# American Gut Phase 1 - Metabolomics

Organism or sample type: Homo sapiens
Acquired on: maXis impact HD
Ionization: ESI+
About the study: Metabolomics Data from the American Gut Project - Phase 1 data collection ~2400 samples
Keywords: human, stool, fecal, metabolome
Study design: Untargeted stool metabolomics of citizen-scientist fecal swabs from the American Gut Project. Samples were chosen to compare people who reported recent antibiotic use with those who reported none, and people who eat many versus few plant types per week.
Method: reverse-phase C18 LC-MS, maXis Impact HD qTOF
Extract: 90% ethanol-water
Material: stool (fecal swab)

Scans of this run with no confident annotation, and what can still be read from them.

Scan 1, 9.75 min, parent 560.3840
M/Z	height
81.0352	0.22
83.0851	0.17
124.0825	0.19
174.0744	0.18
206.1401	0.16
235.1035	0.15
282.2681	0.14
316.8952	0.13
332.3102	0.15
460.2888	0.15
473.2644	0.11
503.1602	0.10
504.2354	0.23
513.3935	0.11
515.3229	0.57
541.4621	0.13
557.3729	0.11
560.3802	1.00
Precursor loses C2H7N to 515.3229. Fragments with one fitting formula: 83.0851 C6H11+.

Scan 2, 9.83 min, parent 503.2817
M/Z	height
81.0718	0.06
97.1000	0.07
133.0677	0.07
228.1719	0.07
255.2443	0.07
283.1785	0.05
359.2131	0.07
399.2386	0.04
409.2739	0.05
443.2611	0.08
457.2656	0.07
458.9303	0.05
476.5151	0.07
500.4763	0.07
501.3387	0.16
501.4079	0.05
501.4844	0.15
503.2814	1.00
Precursor loses C2H4O2 to 443.2611. Fragments with one fitting formula: 97.1000 C7H13+.

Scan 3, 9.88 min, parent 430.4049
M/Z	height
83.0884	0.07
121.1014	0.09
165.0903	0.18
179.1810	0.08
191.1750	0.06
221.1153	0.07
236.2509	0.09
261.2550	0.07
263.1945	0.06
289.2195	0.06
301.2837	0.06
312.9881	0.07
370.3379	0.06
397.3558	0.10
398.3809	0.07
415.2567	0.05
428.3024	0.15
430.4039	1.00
Ion formula probably C29H52NO+. This scan alone may not settle the call.

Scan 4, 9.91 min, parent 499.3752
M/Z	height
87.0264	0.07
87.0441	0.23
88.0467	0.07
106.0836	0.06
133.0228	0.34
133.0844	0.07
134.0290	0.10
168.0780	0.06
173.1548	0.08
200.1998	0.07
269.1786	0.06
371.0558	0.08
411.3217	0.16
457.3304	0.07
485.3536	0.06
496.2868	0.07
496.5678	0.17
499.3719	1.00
Fragments with one fitting formula: 87.0441 C4H7O2+.

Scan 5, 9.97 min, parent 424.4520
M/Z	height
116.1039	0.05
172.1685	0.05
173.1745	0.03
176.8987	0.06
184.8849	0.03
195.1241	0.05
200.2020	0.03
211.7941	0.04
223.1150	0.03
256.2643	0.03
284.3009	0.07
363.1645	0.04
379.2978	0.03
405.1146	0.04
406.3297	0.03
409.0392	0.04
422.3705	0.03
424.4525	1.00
Ion formula probably C28H58NO+.

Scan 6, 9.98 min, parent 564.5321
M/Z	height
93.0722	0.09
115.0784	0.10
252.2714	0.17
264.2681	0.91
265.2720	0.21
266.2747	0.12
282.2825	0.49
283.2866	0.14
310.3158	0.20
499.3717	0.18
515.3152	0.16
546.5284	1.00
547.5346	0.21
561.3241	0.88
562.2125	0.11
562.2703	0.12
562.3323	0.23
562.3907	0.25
The ion is C36H70NO3+. This scan alone may not settle the call. Much of the strong signal is not assigned to this ion.

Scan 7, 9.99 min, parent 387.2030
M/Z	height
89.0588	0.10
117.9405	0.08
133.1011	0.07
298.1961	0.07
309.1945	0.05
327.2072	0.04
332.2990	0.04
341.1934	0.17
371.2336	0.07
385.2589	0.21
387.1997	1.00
Fragments with one fitting formula: 89.0588 C4H9O2+. Possible markers: 89.0588 (polyethylene glycol unit).

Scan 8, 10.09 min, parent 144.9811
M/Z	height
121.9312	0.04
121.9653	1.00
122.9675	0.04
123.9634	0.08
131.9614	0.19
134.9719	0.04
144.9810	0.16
Reads as inorganic or metal-containing ion. Estimated probability 0.80.

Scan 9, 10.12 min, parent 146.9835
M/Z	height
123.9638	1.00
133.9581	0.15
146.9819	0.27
Reads as inorganic or metal-containing ion. This scan alone may not settle the call. Estimated probability 0.62.

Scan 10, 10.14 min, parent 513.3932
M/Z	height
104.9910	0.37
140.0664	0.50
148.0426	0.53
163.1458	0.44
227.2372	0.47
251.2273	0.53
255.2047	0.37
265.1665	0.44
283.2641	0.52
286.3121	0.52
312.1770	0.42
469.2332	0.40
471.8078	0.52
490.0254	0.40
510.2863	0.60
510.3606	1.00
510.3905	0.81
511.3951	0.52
Ion formula probably C33H53O4+. Much of the strong signal is not assigned to this ion.

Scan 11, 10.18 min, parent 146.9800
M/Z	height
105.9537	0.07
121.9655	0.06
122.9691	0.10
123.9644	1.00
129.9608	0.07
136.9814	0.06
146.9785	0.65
Reads as inorganic or metal-containing ion. Estimated probability 0.80.

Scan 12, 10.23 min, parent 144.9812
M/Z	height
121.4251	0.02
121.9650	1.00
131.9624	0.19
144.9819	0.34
Reads as inorganic or metal-containing ion. Estimated probability 0.80.

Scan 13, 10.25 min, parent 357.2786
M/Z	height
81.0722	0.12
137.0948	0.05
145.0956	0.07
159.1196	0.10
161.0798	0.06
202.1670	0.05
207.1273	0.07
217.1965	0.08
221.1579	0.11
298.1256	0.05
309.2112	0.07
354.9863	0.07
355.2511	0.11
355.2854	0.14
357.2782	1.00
Ion formula probably C24H37O2+. This scan alone may not settle the call.

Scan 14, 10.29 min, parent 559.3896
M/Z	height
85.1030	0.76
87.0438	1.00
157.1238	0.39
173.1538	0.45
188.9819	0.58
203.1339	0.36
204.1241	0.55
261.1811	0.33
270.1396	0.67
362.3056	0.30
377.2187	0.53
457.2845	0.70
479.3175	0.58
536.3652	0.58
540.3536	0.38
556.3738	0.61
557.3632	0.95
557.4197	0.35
Fragments with one fitting formula: 173.1538 C10H21O2+, 87.0438 C4H7O2+.

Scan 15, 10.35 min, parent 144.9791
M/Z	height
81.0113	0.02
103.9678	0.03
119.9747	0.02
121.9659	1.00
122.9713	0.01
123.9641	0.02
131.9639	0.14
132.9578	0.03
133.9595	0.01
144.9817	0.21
Reads as inorganic or metal-containing ion. Estimated probability 0.80.

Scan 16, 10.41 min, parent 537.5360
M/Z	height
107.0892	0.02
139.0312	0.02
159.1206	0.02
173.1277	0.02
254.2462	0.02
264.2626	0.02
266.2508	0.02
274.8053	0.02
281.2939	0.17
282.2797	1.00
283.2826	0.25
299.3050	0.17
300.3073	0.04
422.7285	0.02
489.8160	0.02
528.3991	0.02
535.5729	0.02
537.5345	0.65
[M+H]+ of C34H68N2O2; a weak lead is N-[2-(hexadecanoylamino)ethyl]hexadecanamide, CCCCCCCCCCCCCCCC(=O)NCCNC(=O)CCCCCCCCCCCCCCC or something close to it. Likely class: Fatty Acyls. This scan alone may not settle the call. Estimated probability 0.63.
Chance of each structure for C34H68N2O2 [M+H]+: N-[2-(hexadecanoylamino)ethyl]hexadecanamide, CCCCCCCCCCCCCCCC(=O)NCCNC(=O)CCCCCCCCCCCCCCC (0.63); not listed (0.37)
Peaks: 281.2939 = C18H37N2+; 282.2797 = C18H36NO+; 299.3050 = C18H39N2O+; 537.5345 = precursor

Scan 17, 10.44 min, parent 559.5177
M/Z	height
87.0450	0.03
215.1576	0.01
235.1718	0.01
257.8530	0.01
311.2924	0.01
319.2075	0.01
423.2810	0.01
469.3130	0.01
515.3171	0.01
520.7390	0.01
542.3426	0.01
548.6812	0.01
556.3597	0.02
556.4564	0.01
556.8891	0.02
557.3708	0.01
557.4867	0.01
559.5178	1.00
Ion formula probably C34H68N2NaO2+. This ion alone may not settle the call.

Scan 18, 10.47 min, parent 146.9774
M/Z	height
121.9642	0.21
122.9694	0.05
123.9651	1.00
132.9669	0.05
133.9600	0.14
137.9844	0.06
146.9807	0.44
Reads as inorganic or metal-containing ion. Estimated probability 0.80.

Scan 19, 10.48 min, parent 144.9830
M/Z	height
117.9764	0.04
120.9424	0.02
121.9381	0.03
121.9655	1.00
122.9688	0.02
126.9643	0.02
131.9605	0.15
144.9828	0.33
Reads as inorganic or metal-containing ion. Estimated probability 0.80.

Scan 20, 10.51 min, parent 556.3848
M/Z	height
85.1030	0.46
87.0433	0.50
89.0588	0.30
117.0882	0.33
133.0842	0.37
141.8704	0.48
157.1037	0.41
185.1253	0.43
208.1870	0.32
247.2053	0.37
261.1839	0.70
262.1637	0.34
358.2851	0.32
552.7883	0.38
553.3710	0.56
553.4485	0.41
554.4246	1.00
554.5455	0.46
Fragments with one fitting formula: 89.0588 C4H9O2+, 87.0433 C4H7O2+. Possible markers: 89.0588 (polyethylene glycol unit).
